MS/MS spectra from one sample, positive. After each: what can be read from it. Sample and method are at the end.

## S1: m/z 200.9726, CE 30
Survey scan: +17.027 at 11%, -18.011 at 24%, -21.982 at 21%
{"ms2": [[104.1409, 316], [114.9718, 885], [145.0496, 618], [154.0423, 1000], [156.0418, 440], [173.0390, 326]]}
Reads as inorganic or metal-containing ion. A better scan would help confirm this. (p = 0.78). Retention time: 3.9 min.

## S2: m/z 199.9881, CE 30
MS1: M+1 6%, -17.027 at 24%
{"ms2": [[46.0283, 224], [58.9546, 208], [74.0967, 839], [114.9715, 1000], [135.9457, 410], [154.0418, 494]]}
Reads as metal adduct ion. (p = 0.54). Retention time: 4.0 min.

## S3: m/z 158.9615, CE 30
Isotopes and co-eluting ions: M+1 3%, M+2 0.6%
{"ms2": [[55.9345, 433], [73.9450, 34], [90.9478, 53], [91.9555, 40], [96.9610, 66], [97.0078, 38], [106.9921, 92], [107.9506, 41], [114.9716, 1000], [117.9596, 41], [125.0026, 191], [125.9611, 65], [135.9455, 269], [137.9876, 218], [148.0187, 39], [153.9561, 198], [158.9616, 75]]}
Reads as inorganic or metal-containing ion. (p = 0.80). Retention time: 4.0 min.

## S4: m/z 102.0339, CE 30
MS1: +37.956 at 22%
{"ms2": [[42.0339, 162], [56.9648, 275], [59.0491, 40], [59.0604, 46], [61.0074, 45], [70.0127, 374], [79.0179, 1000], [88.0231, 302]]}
No formula scored well. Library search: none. Retention time: 4.0 min.

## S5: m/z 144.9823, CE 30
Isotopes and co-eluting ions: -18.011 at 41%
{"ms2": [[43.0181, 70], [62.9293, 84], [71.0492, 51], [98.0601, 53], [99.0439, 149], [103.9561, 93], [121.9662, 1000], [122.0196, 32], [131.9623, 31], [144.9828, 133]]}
Reads as inorganic or metal-containing ion. (p = 0.80). Retention time: 4.0 min.

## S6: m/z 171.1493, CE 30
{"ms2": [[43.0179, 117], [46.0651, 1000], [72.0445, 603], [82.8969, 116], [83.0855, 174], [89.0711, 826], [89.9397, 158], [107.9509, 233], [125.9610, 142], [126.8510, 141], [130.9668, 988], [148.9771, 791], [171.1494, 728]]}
Tentatively 3-Cyclohexyl-1,1-dimethylurea, CN(C)C(=O)NC1CCCCC1 (C9H18N2O, [M+H]+). (p = 0.58) The spectrum may be mixed. Retention time: 4.0 min.
Fragment ions: 43.0179 C2H3O+ | 46.0651 C2H8N+ | 72.0445 C3H6NO+ loss of C6H13N | 83.0855 C6H11+ loss of C3H8N2O | 89.0711 C3H9N2O+ loss of C6H10 | 171.1494 C9H19N2O+ precursor
Structure candidates for C9H18N2O [M+H]+, most likely first: 3-Cyclohexyl-1,1-dimethylurea, CN(C)C(=O)NC1CCCCC1 0.58 | something else 0.42

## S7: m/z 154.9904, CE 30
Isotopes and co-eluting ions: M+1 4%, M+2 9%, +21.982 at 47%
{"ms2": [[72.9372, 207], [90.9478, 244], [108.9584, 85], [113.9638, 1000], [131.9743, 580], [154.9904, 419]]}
Reads as inorganic or metal-containing ion. (p = 0.80). Retention time: 4.0 min.

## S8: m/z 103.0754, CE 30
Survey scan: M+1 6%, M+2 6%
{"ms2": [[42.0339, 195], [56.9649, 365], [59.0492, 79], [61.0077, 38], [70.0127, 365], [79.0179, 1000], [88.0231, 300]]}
Ion formula probably C5H11O2+. May be an in-source fragment. Some main peaks are unassigned, so the spectrum may be mixed. Retention time: 4.0 min.

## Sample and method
Mass spectrometer: Thermo Orbitrap Exploris 120
Method: positive ion mode
Strain: isolate CR2
Group: thermophile
Material: sterilized milk culture
Treatment: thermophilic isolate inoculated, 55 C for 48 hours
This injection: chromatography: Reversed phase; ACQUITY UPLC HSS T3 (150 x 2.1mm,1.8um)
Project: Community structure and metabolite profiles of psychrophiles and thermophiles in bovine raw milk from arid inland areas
